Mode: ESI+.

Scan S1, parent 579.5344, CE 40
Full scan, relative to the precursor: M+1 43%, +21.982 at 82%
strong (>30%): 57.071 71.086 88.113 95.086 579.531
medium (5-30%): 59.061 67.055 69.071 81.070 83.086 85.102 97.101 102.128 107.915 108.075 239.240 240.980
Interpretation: Low-mass fragments fit 102.128 C6H16N+, 97.101 C7H13+, 95.086 C7H11+, 88.113 C5H14N+, 85.102 C6H13+, 83.086 C6H11+, 81.070 C6H9+, 71.086 C5H11+, 69.071 C5H9+, 67.055 C5H7+, 59.061 C2H7N2+, 57.071 C4H9+. Retention 16.9 min.

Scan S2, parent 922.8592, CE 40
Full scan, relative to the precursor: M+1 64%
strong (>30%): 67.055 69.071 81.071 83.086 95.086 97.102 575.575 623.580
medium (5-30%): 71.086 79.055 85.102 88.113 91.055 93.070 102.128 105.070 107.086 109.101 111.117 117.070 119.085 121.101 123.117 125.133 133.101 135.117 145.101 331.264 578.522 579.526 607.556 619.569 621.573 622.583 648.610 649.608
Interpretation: Best ion formula, uncertain: C58H114NO6+. Retention 16.9 min.

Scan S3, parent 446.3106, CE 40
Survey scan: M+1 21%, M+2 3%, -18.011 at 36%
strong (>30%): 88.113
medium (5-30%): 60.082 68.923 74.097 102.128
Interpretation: Tentative formulas, best first: C23H44NO7+ (67% of fragment height). Under C23H44NO7+: assigned ions: 102.128 C6H16N+, 88.113 C5H14N+, 74.097 C4H12N+, 60.082 C3H10N+. Retention 16.9 min.

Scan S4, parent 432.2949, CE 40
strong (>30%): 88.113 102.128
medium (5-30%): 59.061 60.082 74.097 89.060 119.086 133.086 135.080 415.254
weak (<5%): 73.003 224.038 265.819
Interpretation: Low-mass fragments fit 119.086 C9H11+, 102.128 C6H16N+, 89.060 C4H9O2+, 88.113 C5H14N+, 74.097 C4H12N+, 60.082 C3H10N+, 59.061 C2H7N2+. The spectrum may be mixed. Retention 16.9 min.

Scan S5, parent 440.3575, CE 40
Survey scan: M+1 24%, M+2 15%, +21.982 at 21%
strong (>30%): 88.113 89.060 [C4H9O2+] 133.086 [C6H13O3+] 283.175 [C12H27O7+ loss of C10H23N]
medium (5-30%): 57.071 [C4H9+] 58.066 60.082 71.086 [C5H11+] 78.049 85.102 [C6H13+] 102.128 103.979 126.027 177.112 [C8H17O4+] 197.787 240.269 [C16H34N+] 423.330 [C22H47O7+ loss of NH3]
Interpretation: Best ion formula, uncertain: C22H50NO7+. Class: Organooxygen compounds. Retention 16.9 min.

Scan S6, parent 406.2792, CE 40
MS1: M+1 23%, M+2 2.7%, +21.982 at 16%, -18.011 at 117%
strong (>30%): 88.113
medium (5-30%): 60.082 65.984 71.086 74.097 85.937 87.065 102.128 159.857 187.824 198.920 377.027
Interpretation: Low-mass fragments fit 102.128 C6H16N+, 88.113 C5H14N+, 74.097 C4H12N+, 71.086 C5H11+, 60.082 C3H10N+. Tentative formulas, best first: C20H40NO7+ (59% of fragment height). Retention 17.0 min.

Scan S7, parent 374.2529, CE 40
strong (>30%): 88.113 [C5H14N+] 133.064 [C9H9O+]
medium (5-30%): 58.066 [C3H8N+] 60.082 [C3H10N+] 74.097 [C4H12N+] 91.055 [C7H7+] 102.128 [C6H16N+] 105.070 [C8H9+] 119.086 [C9H11+] 151.837 240.269 [C16H34N+ loss of C3H2O6] 251.060 366.889
weak (<5%): 57.071 [C4H9+] 158.883 162.199
Interpretation: Best ion formula, uncertain: C19H36NO6+. The spectrum may be mixed. Retention 17.0 min.

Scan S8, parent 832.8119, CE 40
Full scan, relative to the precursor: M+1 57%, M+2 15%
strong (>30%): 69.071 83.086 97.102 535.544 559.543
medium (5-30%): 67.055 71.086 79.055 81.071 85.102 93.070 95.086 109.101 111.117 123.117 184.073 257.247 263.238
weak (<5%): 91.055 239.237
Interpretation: Low-mass fragments fit 123.117 C9H15+, 111.117 C8H15+, 109.101 C8H13+, 97.102 C7H13+, 95.086 C7H11+, 93.070 C7H9+, 85.102 C6H13+, 83.086 C6H11+, 81.071 C6H9+, 79.055 C6H7+, 71.086 C5H11+, 69.071 C5H9+, 67.055 C5H7+. Retention 17.0 min.

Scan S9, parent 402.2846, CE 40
strong (>30%): 88.113 [C5H14N+] 102.128 [C6H16N+]
medium (5-30%): 60.081 [C3H10N+] 74.097 [C4H12N+] 91.054 [C7H7+] 93.030 283.262 394.065
weak (<5%): 54.072 62.000 85.887 119.087 [C9H11+] 187.074
Interpretation: Best ion formula, uncertain: C21H40NO6+. The spectrum may be mixed. Retention 17.0 min.

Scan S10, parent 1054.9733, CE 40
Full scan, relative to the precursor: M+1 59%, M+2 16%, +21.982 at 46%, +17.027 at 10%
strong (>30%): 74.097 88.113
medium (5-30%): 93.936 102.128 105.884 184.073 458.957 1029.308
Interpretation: Low-mass fragments fit 102.128 C6H16N+, 88.113 C5H14N+, 74.097 C4H12N+. Retention 17.0 min.

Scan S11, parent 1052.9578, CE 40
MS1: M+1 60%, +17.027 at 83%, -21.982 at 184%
strong (>30%): 88.113 102.128 770.737
medium (5-30%): 433.301 [C29H39NO2+•] 570.190 586.507 [C34H68NO6+] 644.612 [C43H80O3+•] 666.064 698.277
Interpretation: Best ion formula, uncertain: C68H126NO6+. Retention 17.0 min.

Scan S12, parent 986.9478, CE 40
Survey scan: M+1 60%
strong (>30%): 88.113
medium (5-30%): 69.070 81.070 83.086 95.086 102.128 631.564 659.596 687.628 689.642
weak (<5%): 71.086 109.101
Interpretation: Low-mass fragments fit 102.128 C6H16N+, 95.086 C7H11+, 88.113 C5H14N+, 83.086 C6H11+, 81.070 C6H9+, 69.070 C5H9+. Retention 17.0 min.

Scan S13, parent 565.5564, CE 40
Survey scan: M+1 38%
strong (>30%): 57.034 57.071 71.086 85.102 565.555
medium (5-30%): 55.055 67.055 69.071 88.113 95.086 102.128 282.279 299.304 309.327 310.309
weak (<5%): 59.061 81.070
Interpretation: Tentative formulas, best first: C37H73O3+ (65% of fragment height). The first would be C37H72O3 as [M+H]+. Under C37H73O3+: assigned ions: 95.086 C7H11+, 85.102 C6H13+, 81.070 C6H9+, 71.086 C5H11+, 69.071 C5H9+, 67.055 C5H7+, 57.071 C4H9+, 57.034 C3H5O+, 55.055 C4H7+. Retention 17.0 min.

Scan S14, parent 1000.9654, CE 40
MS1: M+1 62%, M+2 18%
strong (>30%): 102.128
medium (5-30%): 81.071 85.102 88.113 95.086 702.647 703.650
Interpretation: Low-mass fragments fit 102.128 C6H16N+, 95.086 C7H11+, 88.113 C5H14N+, 85.102 C6H13+, 81.071 C6H9+. Retention 17.0 min.

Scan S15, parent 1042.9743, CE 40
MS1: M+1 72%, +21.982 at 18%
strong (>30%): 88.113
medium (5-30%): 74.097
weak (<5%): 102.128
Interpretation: Best ion formula, uncertain: C67H128NO6+. Retention 17.0 min.

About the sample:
Source: Mus musculus
Acquired on: Thermo Q Exactive Plus Orbitrap
Material: heart
Genotype: Fgf21 floxed control (wild type)
Treatment: sham surgery (control)
Time: 2 weeks post-surgery
Method: positive ion mode, reversed phase C18
Sample: sample source: Heart
Study: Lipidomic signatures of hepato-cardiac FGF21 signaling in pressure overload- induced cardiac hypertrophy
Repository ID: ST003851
